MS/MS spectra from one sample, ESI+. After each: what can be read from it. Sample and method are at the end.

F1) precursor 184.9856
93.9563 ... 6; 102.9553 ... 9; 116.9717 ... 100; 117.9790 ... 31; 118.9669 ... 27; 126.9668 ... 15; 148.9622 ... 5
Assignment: Likely inorganic or metal-containing ion. Estimated probability 0.80. Elutes at 718 s.

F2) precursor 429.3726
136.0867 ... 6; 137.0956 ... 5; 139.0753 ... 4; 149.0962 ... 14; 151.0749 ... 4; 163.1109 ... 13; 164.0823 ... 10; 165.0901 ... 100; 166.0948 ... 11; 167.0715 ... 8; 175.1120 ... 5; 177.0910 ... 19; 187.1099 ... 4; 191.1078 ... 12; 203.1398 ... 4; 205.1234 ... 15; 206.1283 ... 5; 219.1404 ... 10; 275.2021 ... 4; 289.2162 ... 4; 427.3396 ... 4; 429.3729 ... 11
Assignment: Best ion formula, uncertain: C29H49O2+. Estimated probability 0.58. Elutes at 571 s.
Assigned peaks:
  137.0956 = C9H13O+
  149.0962 = C10H13O+
  163.1109 = C11H15O+
  164.0823 = C10H12O2+•
  165.0901 = C10H13O2+
  175.1120 = C12H15O+
  177.0910 = C11H13O2+
  205.1234 = C13H17O2+
  289.2162 = C19H29O2+
  429.3729 = precursor
Candidates, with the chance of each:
  Cc1c(C)c2c(c(C)c1O)C=CC(C)(CCCC(C)CCCC(C)CCCC(C)C)O2 as [M+H]+ (0.30)
  Tocopherylquinone, CC1=C(C)C(=O)C(CCC(C)(O)CCCC(C)CCCC(C)CCCC(C)C)=C(C)C1=O as [M+H-H2O]+ (0.07)
  something else (0.63)

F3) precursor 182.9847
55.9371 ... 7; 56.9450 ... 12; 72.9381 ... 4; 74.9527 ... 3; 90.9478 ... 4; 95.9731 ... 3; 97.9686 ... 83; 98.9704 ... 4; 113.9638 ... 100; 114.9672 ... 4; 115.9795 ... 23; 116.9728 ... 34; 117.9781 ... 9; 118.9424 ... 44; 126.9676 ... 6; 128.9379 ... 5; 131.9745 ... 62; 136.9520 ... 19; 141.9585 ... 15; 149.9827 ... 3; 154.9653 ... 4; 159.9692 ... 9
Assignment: Likely inorganic or metal-containing ion. Estimated probability 0.80. Elutes at 802 s.

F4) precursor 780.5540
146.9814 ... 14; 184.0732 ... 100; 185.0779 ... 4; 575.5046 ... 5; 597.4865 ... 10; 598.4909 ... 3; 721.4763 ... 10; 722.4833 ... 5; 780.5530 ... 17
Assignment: Best ion formula, uncertain: C42H80NNaO8P+. Estimated probability 0.62. Elutes at 503 s.
Assigned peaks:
  146.9814 = C2H5NaO4P+
  575.5046 = C37H67O4+
  721.4763 = C39H71NaO8P+ (loss of C3H9N)
  780.5530 = precursor

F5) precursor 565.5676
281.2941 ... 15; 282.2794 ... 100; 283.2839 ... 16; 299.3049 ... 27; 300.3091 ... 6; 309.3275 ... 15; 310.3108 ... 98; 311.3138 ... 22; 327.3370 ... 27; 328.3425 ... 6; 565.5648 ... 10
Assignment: Tentatively N-[2-(hexadecanoylamino)ethyl]octadecanamide, CCCCCCCCCCCCCCCCCC(=O)NCCNC(=O)CCCCCCCCCCCCCCC or a related isomer (C36H72N2O2, [M+H]+). Estimated probability 0.52. Elutes at 668 s.
Assigned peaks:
  281.2941 = C18H37N2+
  282.2794 = C18H36NO+
  299.3049 = C18H39N2O+
  309.3275 = C20H41N2+
  310.3108 = C20H40NO+
  327.3370 = C20H43N2O+
  565.5648 = precursor
Candidates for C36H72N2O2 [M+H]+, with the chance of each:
  N-[2-(hexadecanoylamino)ethyl]octadecanamide, CCCCCCCCCCCCCCCCCC(=O)NCCNC(=O)CCCCCCCCCCCCCCC (0.43)
  something else (0.57)

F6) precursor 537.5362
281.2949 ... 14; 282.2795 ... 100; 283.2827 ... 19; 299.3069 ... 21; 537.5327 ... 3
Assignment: Tentatively N-[2-(hexadecanoylamino)ethyl]hexadecanamide, CCCCCCCCCCCCCCCC(=O)NCCNC(=O)CCCCCCCCCCCCCCC or a related isomer (C34H68N2O2, [M+H]+). Estimated probability 0.53. Elutes at 716 s.
Assigned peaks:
  281.2949 = C18H37N2+
  282.2795 = C18H36NO+
  299.3069 = C18H39N2O+
  537.5327 = precursor
Candidates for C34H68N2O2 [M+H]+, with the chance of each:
  N-[2-(hexadecanoylamino)ethyl]hexadecanamide, CCCCCCCCCCCCCCCC(=O)NCCNC(=O)CCCCCCCCCCCCCCC (0.53)
  something else (0.47)

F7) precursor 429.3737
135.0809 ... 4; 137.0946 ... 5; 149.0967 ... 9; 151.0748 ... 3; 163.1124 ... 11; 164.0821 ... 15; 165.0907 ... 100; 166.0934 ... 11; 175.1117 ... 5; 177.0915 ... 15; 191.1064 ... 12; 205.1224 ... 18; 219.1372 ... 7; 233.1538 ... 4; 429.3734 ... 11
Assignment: Ion C29H49O2+, likely [M+H]+ of C29H48O2; structure open. Estimated probability 0.74. Elutes at 643 s.
Assigned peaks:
  149.0967 = C10H13O+
  163.1124 = C11H15O+
  165.0907 = C10H13O2+
  175.1117 = C12H15O+
  177.0915 = C11H13O2+
  191.1064 = C12H15O2+
  205.1224 = C13H17O2+
  219.1372 = C14H19O2+
  429.3734 = precursor
Candidates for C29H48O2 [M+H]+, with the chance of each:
  C=C(C)CCCC(C)CCCC(C)CCCC1(C)CCc2c(C)c(O)c(C)c(C)c2O1 (0.30)
  C=C(C)C(CCC(C)CCCC(C)C)CCC1(C)CCc2c(C)c(O)c(C)c(C)c2O1 (0.03)
  something else (0.67)

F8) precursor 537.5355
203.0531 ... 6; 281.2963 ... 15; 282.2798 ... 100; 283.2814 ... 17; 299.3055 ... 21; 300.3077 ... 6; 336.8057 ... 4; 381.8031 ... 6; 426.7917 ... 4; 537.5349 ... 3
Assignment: Tentatively N-[2-(hexadecanoylamino)ethyl]hexadecanamide, CCCCCCCCCCCCCCCC(=O)NCCNC(=O)CCCCCCCCCCCCCCC or a related isomer (C34H68N2O2, [M+H]+). Likely class: Fatty Acyls. Estimated probability 0.57. Elutes at 650 s.
Assigned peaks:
  281.2963 = C18H37N2+
  282.2798 = C18H36NO+
  299.3055 = C18H39N2O+
  537.5349 = precursor
Candidates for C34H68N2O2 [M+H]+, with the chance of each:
  N-[2-(hexadecanoylamino)ethyl]hexadecanamide, CCCCCCCCCCCCCCCC(=O)NCCNC(=O)CCCCCCCCCCCCCCC (0.57)
  something else (0.43)

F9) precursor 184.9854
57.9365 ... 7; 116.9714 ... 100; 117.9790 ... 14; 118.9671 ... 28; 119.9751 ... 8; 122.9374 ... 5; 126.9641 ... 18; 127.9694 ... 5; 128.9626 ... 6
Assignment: Likely inorganic or metal-containing ion. Estimated probability 0.80. Elutes at 684 s.

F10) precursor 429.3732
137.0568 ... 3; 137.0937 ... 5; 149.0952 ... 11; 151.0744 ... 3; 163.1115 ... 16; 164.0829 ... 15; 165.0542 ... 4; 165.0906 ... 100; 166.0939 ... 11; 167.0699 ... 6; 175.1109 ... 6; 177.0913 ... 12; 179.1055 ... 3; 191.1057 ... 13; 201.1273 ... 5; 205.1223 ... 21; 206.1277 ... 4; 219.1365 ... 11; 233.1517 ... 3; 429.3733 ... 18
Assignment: Ion C29H49O2+, likely [M+H]+ of C29H48O2; structure open. Estimated probability 0.73. Elutes at 591 s.
Assigned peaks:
  149.0952 = C10H13O+
  163.1115 = C11H15O+
  164.0829 = C10H12O2+•
  165.0906 = C10H13O2+
  175.1109 = C12H15O+
  177.0913 = C11H13O2+
  191.1057 = C12H15O2+
  201.1273 = C14H17O+
  205.1223 = C13H17O2+
  429.3733 = precursor
Candidates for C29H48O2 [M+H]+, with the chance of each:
  C=C(C)CCCC(C)CCCC(C)CCCC1(C)CCc2c(C)c(O)c(C)c(C)c2O1 (0.30)
  C=C(C)C(CCC(C)CCCC(C)C)CCC1(C)CCc2c(C)c(O)c(C)c(C)c2O1 (0.03)
  something else (0.67)

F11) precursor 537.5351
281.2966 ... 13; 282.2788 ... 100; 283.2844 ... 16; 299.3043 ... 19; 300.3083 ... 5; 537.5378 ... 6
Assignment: Tentatively N-[2-(hexadecanoylamino)ethyl]hexadecanamide, CCCCCCCCCCCCCCCC(=O)NCCNC(=O)CCCCCCCCCCCCCCC or a related isomer (C34H68N2O2, [M+H]+). Estimated probability 0.53. Elutes at 715 s.
Assigned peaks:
  281.2966 = C18H37N2+
  282.2788 = C18H36NO+
  299.3043 = C18H39N2O+
  537.5378 = precursor
Candidates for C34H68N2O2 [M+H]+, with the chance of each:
  N-[2-(hexadecanoylamino)ethyl]hexadecanamide, CCCCCCCCCCCCCCCC(=O)NCCNC(=O)CCCCCCCCCCCCCCC (0.53)
  something else (0.47)

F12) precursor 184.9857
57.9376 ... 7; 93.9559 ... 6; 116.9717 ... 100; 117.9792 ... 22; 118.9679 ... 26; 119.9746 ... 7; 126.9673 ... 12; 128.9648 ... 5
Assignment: Likely inorganic or metal-containing ion. Estimated probability 0.80. Elutes at 748 s.

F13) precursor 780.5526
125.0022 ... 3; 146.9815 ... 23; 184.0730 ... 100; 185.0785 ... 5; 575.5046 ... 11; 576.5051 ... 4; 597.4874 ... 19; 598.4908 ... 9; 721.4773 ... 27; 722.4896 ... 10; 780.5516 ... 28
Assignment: Best ion formula, uncertain: C42H80NNaO8P+. Estimated probability 0.62. Elutes at 472 s.
Assigned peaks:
  146.9815 = C2H5NaO4P+
  575.5046 = C37H67O4+
  721.4773 = C39H71NaO8P+ (loss of C3H9N)
  780.5516 = precursor

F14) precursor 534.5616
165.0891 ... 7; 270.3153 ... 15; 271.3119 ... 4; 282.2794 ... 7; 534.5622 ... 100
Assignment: Tentatively N-octadecyloctadec-9-enamide, CCCCCCCCC=CCCCCCCCC(=O)NCCCCCCCCCCCCCCCCCC or a related isomer (C36H71NO, [M+H]+). Estimated probability 0.53. Elutes at 593 s.
Assigned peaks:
  270.3153 = C18H40N+
  282.2794 = C18H36NO+
  534.5622 = precursor
Candidates, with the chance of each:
  N-octadecyloctadec-9-enamide, CCCCCCCCC=CCCCCCCCC(=O)NCCCCCCCCCCCCCCCCCC as [M+H]+ (0.53)
  12-hydroxy-N-octadecyloctadecanamide, CCCCCCCCCCCCCCCCCCNC(=O)CCCCCCCCCCC(O)CCCCCC as [M+H-H2O]+ (0.20)
  something else (0.27)

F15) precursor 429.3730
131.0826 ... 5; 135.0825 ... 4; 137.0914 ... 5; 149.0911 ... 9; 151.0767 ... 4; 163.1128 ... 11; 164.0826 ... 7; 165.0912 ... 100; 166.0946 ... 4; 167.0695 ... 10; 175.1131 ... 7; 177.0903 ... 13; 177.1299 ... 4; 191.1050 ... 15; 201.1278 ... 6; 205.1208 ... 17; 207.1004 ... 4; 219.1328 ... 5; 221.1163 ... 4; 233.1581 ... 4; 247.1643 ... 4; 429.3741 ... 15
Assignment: The ion is C29H49O2+. Likely class: Prenol lipids. This scan alone may not settle the call. Estimated probability 0.94. Elutes at 573 s.
Assigned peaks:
  165.0912 = C10H13O2+
  177.0903 = C11H13O2+
  201.1278 = C14H17O+
  429.3741 = precursor
Candidates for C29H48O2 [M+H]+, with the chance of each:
  C=C(C)CCCC(C)CCCC(C)CCCC1(C)CCc2c(C)c(O)c(C)c(C)c2O1 (0.30)
  C=C(C)C(CCC(C)CCCC(C)C)CCC1(C)CCc2c(C)c(O)c(C)c(C)c2O1 (0.03)
  something else (0.67)

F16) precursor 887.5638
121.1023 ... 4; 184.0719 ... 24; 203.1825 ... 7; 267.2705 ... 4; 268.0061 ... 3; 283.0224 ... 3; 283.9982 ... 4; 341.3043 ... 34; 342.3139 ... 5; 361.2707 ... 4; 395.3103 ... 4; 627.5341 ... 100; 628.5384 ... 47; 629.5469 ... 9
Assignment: A weak lead: PI 38:4, C47H83O13P, [M+H]+. This ion alone may not settle the call. Estimated probability 0.52. Elutes at 560 s.
Assigned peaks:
  341.3043 = C21H41O3+
  627.5341 = C41H71O4+
  629.5469 = C41H73O4+

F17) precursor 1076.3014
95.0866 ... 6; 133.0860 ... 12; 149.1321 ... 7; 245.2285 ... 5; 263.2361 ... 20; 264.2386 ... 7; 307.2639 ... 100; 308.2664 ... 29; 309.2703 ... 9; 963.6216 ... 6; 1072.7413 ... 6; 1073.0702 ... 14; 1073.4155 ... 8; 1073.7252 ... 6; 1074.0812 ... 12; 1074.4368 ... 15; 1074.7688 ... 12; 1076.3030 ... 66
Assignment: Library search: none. No formula scored well. Elutes at 769 s.

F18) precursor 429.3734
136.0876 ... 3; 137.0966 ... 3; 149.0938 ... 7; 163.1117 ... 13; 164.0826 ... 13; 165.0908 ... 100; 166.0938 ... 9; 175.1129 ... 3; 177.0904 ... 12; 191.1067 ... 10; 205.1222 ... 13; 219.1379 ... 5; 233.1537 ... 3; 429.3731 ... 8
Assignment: Ion C29H49O2+, likely [M+H]+ of C29H48O2; structure open. Estimated probability 0.74. Elutes at 611 s.
Assigned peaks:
  163.1117 = C11H15O+
  164.0826 = C10H12O2+•
  165.0908 = C10H13O2+
  177.0904 = C11H13O2+
  191.1067 = C12H15O2+
  205.1222 = C13H17O2+
  219.1379 = C14H19O2+
  429.3731 = precursor
Candidates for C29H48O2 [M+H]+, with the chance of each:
  C=C(C)CCCC(C)CCCC(C)CCCC1(C)CCc2c(C)c(O)c(C)c(C)c2O1 (0.30)
  C=C(C)C(CCC(C)CCCC(C)C)CCC1(C)CCc2c(C)c(O)c(C)c(C)c2O1 (0.03)
  something else (0.67)

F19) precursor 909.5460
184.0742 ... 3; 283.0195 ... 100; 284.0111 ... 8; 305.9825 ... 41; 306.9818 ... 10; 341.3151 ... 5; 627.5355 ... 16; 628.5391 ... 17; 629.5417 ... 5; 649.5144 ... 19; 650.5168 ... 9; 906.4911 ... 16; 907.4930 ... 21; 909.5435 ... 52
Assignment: A weak lead: PI 38:4, C47H83O13P, [M+Na]+. Estimated probability 0.56. Elutes at 576 s.
Assigned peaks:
  283.0195 = C6H13NaO9P+
  306.9818 = C7H9NaO10P+
  909.5435 = precursor

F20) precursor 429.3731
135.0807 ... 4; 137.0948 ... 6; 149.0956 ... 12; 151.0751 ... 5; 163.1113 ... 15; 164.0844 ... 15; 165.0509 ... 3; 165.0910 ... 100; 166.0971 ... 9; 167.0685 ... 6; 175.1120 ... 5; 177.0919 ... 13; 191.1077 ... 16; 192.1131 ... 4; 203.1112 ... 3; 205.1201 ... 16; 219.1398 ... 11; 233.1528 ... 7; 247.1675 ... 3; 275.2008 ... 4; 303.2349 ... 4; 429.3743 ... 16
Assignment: Ion C29H49O2+, likely [M+H]+ of C29H48O2; structure open. Estimated probability 0.73. Elutes at 590 s.
Assigned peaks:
  149.0956 = C10H13O+
  151.0751 = C9H11O2+
  163.1113 = C11H15O+
  165.0910 = C10H13O2+
  175.1120 = C12H15O+
  177.0919 = C11H13O2+
  233.1528 = C15H21O2+
  275.2008 = C18H27O2+
  429.3743 = precursor
Candidates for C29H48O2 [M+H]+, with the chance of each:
  C=C(C)CCCC(C)CCCC(C)CCCC1(C)CCc2c(C)c(O)c(C)c(C)c2O1 (0.30)
  C=C(C)C(CCC(C)CCCC(C)C)CCC1(C)CCc2c(C)c(O)c(C)c(C)c2O1 (0.03)
  something else (0.67)

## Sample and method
Mass spectrometer: maXis
Sample: method: no injection blank; run type: blank
Project: GFOP - Food - Plate15 grain
MassIVE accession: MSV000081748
